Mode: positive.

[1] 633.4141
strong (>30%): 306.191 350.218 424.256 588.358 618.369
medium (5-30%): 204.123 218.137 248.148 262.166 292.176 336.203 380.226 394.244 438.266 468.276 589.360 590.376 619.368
Best ion formula, uncertain: C28H61N2O13+. Another ion of the same compound would help confirm this. RT = 2.9 min

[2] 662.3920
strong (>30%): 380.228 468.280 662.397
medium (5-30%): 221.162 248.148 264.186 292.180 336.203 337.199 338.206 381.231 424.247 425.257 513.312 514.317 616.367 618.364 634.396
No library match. Formula candidates: C36H56NO10+ 0.14. Mass differences fit CO to 634.396. RT = 3.0 min

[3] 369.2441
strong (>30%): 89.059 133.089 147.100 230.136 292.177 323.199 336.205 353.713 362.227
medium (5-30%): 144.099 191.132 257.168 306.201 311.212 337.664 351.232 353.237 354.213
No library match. No formula scored well. Mass differences fit H2O to 351.232. By mass alone: 89.059 C4H9O2+. RT = 3.0 min

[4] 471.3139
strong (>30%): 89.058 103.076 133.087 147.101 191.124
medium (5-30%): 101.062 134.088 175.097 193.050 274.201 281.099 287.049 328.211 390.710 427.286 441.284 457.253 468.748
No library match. No formula scored well. By mass alone: 89.058 C4H9O2+. RT = 3.4 min

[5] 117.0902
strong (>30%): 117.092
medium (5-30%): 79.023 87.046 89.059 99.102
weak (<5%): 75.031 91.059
Likely formula C6H12O2 ([M+H]+, ion C6H13O2+). RT = 3.5 min

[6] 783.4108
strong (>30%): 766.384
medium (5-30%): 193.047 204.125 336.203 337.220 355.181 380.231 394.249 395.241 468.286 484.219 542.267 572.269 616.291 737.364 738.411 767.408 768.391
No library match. No formula scored well. Mass differences fit NH3 to 766.384, C2H6O to 737.364. RT = 3.7 min

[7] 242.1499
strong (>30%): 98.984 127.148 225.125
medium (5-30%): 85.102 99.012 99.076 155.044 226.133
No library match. No formula scored well. Mass differences fit NH3 to 225.125. By mass alone: 127.148 C9H19+, 85.102 C6H13+. RT = 3.8 min

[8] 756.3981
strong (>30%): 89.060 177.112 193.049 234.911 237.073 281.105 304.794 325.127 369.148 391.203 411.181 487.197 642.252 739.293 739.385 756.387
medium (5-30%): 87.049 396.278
Best ion formula, uncertain: C34H62NO17+. This scan alone may not settle the call. RT = 3.8 min

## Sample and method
Instrument: maXis
Study design: Skin swab extracts from human subjects, including lesions, were analysed by LC-MS/MS for untargeted metabolomics. Swabs were arranged on two plates, with blanks, pooled QCs, saline and lotion controls.
Run type: blank
Title: skin swabs
Accession: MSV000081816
